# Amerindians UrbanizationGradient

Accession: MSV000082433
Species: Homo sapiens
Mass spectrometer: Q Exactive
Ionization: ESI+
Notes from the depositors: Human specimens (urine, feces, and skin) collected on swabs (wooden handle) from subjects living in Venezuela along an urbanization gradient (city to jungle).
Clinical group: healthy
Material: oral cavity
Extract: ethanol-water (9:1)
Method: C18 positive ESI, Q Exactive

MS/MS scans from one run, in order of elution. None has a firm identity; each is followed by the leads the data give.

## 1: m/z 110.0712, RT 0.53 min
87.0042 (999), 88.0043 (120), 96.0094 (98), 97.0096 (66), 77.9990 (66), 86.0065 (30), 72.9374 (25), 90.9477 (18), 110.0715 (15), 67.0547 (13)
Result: Ion formula C5H8N3+; adduct and structure open. A better scan would help confirm this. Some main peaks are unassigned, so the spectrum may be mixed.

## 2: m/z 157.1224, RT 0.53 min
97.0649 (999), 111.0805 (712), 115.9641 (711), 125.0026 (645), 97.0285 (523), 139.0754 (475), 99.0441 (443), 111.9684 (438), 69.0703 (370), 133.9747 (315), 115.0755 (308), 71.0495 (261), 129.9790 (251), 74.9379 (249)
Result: Likely formula C9H16O2 ([M+H]+, ion C9H17O2+). Some main peaks are unassigned, so the spectrum may be mixed.

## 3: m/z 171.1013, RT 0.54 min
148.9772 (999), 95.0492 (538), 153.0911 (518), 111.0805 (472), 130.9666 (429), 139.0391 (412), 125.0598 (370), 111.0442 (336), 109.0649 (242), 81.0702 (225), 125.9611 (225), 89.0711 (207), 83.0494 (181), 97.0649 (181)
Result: Likely formula C9H14O3 ([M+H]+, ion C9H15O3+). (p = 0.96)

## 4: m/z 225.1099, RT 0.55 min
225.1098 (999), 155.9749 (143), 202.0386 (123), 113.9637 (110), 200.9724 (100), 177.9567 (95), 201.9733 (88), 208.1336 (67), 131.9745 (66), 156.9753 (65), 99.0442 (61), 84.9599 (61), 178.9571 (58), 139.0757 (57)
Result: Ion formula probably C10H18NaO4+. A better scan would help confirm this.

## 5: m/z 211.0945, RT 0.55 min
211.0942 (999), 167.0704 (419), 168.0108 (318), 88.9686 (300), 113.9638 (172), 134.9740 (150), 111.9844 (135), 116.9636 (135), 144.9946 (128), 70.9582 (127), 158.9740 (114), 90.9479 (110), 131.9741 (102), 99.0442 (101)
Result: Not annotated.

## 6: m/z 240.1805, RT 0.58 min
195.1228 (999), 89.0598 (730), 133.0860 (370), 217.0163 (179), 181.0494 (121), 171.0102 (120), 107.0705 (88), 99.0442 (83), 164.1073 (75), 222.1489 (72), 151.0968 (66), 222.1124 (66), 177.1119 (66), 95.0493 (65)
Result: Likely formula C10H22O5 ([M+NH4]+, ion C10H26NO5+). A better scan would help confirm this. (p = 0.76).
Candidates for C10H22O5 [M+NH4]+, with the chance of each: 3,6,9,12-Tetraoxatetradecan-1-ol, CCOCCOCCOCCOCCO, p=23% | other, p=77%

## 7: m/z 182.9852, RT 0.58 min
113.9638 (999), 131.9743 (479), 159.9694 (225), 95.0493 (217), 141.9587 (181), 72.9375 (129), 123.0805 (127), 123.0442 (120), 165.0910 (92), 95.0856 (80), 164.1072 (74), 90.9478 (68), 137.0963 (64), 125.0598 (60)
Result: Likely iron adduct ion: FeC5H7N2O2+. A better scan would help confirm this. (p = 0.92)

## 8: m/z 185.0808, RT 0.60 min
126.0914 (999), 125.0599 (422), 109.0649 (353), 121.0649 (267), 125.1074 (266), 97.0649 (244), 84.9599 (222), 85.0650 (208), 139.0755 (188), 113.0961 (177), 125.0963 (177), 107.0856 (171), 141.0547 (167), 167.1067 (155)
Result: Ion formula C9H13O4+; adduct and structure open. (p = 0.95)

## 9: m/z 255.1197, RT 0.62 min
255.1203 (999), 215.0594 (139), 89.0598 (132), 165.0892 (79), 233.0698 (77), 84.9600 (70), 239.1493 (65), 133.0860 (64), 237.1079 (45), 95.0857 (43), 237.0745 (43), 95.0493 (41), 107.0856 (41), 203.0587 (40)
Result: Likely formula C11H20O5 ([M+Na]+, ion C11H20NaO5+). (p = 0.91)

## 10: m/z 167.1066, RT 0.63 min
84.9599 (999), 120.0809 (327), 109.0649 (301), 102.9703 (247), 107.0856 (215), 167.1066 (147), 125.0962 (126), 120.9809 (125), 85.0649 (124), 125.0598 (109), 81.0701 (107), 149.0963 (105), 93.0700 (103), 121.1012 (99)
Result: Losses from the precursor: C3H6 to 125.0598, C2H4O2 to 107.0856. Low-mass fragments fit 120.0809 C8H10N+, 107.0856 C8H11+, 81.0701 C6H9+. Commonly read as 120.0809 (phenylalanine immonium), though other structures fit.

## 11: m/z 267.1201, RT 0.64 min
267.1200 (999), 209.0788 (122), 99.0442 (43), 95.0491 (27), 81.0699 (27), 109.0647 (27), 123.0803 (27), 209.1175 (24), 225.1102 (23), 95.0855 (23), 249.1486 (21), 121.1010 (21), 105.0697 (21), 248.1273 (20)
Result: Ion formula probably C12H20NaO5+. (p = 0.59)

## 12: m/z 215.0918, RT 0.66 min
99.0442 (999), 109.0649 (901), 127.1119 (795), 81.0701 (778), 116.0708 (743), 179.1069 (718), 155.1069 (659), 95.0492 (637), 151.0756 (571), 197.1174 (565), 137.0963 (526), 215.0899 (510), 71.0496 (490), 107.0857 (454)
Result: Losses from the precursor: CH2O2 + H2O to 151.0756. Low-mass fragments fit 107.0857 C8H11+, 81.0701 C6H9+, 71.0496 C4H7O+.

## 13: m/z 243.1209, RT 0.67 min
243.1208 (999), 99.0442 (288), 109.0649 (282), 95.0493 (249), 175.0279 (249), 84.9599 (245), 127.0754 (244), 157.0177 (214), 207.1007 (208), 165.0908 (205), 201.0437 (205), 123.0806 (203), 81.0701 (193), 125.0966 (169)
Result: Ion formula probably C10H20NaO5+. This ion alone may not settle the call. (p = 0.82)

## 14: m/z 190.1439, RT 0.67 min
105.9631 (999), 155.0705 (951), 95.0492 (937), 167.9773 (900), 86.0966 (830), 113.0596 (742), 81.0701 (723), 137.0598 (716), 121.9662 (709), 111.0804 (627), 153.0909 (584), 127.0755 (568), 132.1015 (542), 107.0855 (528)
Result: Ion formula C9H20NO3+; adduct and structure open. A better scan would help confirm this. (p = 0.98)

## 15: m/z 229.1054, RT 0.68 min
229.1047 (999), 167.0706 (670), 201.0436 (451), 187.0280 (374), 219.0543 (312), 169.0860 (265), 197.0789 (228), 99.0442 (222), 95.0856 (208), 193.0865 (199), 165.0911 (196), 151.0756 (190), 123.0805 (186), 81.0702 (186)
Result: Losses from the precursor: CH4O to 197.0789. Low-mass fragments fit 95.0856 C7H11+.

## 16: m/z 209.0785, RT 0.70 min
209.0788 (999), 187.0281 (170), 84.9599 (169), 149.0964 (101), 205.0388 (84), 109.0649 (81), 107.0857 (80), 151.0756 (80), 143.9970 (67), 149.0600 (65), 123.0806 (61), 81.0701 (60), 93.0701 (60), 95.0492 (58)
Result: Ion formula C9H14NaO4+; adduct and structure open. This ion alone may not settle the call.

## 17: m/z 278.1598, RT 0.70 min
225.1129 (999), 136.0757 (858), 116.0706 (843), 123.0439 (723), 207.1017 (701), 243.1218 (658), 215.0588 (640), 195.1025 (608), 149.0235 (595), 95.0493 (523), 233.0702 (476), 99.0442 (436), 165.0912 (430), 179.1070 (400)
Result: Ion formula probably C12H24NO6+. (p = 0.81)

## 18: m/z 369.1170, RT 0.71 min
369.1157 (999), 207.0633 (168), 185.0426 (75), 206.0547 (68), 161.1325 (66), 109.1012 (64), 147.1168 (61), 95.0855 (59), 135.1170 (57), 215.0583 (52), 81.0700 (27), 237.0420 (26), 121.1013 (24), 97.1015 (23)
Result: Ion formula probably C15H22NaO9+. (p = 0.79)

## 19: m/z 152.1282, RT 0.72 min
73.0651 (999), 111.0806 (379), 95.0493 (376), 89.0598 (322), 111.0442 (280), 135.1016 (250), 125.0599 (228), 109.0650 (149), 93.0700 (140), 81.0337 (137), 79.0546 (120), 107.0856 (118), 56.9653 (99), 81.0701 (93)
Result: [M+NH4]+ of C6H14O3; best candidate, uncertain: 2-(2-Ethoxyethoxy)ethanol, CCOCCOCCO.

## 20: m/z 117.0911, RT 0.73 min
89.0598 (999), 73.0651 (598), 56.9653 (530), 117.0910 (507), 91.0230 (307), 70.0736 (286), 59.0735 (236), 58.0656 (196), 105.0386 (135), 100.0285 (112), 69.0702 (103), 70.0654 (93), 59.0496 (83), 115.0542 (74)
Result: Ion formula C6H13O2+; adduct and structure open. Possibly formed in the source.

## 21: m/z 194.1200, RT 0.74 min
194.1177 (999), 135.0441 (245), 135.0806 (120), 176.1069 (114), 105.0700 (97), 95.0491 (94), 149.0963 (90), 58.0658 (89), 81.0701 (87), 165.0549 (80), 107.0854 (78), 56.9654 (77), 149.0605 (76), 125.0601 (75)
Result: Low-mass fragments fit 58.0658 C3H8N+.

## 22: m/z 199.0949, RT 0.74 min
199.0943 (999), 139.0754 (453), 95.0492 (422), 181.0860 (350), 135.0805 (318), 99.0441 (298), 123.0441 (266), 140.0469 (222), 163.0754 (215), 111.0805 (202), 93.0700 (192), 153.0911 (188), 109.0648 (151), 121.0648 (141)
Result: Low-mass fragments fit 93.0700 C7H9+.

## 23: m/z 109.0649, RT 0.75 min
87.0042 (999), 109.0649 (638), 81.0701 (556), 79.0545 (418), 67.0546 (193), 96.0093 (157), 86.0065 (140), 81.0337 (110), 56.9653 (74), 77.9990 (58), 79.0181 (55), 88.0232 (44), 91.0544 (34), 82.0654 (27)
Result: Ion formula C7H9O+; adduct and structure open. A better scan would help confirm this.

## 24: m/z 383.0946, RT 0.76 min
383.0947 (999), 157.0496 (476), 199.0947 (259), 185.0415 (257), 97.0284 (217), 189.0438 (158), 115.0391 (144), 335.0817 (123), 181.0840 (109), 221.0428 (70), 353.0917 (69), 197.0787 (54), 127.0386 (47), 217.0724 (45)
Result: Ion formula probably C15H20NaO10+. (p = 0.84)

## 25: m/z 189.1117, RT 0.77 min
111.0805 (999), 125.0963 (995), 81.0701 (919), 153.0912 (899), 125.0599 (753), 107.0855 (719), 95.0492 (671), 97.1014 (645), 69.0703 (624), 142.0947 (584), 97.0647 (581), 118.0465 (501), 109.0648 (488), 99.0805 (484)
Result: Low-mass fragments fit 97.1014 C7H13+, 81.0701 C6H9+, 69.0703 C5H9+.

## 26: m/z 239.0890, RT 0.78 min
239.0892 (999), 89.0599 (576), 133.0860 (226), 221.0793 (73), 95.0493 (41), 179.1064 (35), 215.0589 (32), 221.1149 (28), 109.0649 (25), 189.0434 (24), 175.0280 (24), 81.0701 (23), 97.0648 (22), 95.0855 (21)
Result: Likely formula C10H16O5 ([M+Na]+, ion C10H16NaO5+). A better scan would help confirm this. (p = 0.87)

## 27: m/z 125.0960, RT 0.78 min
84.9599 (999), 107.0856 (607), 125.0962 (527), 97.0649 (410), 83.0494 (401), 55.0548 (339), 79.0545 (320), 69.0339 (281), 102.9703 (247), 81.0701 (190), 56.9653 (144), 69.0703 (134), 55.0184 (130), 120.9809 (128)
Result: Likely formula C8H12O ([M+H]+, ion C8H13O+). (p = 0.85).
Candidates for C8H12O [M+H]+, with the chance of each: 1,5-Octadien-3-one, C=CC(=O)CC=CCC, p=17% | 4-methyl-3-methylidenecyclohexan-1-one, C=C1CC(=O)CCC1C, p=7% | Trans, trans-3,5-Octadien-2-one, CCC=CC=CC(C)=O, p=5% | 3-methyl-2-methylidenecyclohexan-1-one, C=C1C(=O)CCCC1C, p=5% | other, p=66%

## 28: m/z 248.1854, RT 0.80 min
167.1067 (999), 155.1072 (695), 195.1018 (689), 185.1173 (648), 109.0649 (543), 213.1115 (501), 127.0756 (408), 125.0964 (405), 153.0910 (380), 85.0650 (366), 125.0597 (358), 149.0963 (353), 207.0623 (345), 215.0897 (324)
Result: Likely formula C12H22O4 ([M+NH4]+, ion C12H26NO4+). (p = 0.88)

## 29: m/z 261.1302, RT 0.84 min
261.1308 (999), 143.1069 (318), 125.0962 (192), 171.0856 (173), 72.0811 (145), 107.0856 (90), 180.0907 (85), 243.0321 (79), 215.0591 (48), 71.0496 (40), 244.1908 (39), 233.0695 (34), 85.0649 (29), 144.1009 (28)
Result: [M+Na]+ of C10H22O6; a weak lead is pentaethylene glycol, OCCOCCOCCOCCOCCO or something close to it. This ion alone may not settle the call. (p = 0.56)
